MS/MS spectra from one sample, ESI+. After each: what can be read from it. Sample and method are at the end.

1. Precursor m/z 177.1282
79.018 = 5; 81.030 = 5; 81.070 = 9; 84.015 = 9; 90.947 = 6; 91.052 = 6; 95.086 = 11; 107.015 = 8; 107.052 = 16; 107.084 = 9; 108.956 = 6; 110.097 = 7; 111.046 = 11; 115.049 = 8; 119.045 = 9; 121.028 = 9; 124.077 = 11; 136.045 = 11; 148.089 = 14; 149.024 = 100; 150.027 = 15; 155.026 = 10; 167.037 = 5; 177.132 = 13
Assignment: Tentative composition C12H17O+. This ion alone may not settle the call. Some main peaks are unassigned, so the spectrum may be mixed. It comes off at 185 s.

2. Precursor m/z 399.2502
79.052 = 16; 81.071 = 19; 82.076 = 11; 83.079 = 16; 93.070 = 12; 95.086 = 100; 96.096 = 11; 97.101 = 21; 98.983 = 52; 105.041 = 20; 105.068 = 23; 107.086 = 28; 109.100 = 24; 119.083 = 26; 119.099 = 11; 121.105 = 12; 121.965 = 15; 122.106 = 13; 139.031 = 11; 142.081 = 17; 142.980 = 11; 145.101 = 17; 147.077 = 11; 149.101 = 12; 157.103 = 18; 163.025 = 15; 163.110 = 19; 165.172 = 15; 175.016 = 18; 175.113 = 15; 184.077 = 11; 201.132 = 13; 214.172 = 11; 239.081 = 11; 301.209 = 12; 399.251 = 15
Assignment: Fragments with one fitting formula: 107.086 C8H11+, 97.101 C7H13+, 93.070 C7H9+, 81.071 C6H9+. It comes off at 262 s.

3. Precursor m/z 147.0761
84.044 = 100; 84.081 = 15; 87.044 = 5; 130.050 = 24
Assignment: Likely Glutamine, NC(=O)CCC(N)C(=O)O (C5H10N2O3, [M+H]+). Class: Carboxylic acids and derivatives. It comes off at 22 s.
Chance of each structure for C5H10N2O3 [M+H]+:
- Glutamine, NC(=O)CCC(N)C(=O)O, p=90%
- other, p=10%
Peaks:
- 130.050 = C5H8NO3+ loss of NH3
- 87.044 = C4H7O2+ loss of CH4N2O
- 84.044 = C4H6NO+ loss of CH5NO2

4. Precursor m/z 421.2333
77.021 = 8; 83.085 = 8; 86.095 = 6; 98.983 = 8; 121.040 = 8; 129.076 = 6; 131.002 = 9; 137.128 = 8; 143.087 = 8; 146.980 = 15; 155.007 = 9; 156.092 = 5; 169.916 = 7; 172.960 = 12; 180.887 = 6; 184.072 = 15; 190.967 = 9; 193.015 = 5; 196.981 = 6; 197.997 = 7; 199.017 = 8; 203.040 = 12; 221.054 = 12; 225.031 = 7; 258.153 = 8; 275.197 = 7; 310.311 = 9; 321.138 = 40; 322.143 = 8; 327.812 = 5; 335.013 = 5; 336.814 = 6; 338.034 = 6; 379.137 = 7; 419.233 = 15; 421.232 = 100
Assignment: Fragments with one fitting formula: 143.087 C11H11+, 83.085 C6H11+. It comes off at 253 s.

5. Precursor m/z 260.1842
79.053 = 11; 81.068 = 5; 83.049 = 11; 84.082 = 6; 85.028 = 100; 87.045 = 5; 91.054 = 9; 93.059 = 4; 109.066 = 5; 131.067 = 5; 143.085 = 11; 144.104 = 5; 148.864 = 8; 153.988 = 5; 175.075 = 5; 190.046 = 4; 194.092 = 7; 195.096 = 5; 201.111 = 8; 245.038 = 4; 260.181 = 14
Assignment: Tentative composition C13H26NO4+. It comes off at 153 s.
Peaks:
- 201.111 = C10H17O4+ loss of C3H9N
- 143.085 = C11H11+
- 109.066 = C7H9O+
- 91.054 = C7H7+
- 87.045 = C4H7O2+
- 85.028 = C4H5O2+
- 84.082 = C5H10N+
- 83.049 = C5H7O+
- 79.053 = C6H7+

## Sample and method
Organism or sample type: Mus musculus
Mass spectrometer: maXis
Study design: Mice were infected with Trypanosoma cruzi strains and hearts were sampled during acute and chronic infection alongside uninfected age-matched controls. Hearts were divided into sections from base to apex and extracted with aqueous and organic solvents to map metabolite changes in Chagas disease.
Material: heart tissue
Health: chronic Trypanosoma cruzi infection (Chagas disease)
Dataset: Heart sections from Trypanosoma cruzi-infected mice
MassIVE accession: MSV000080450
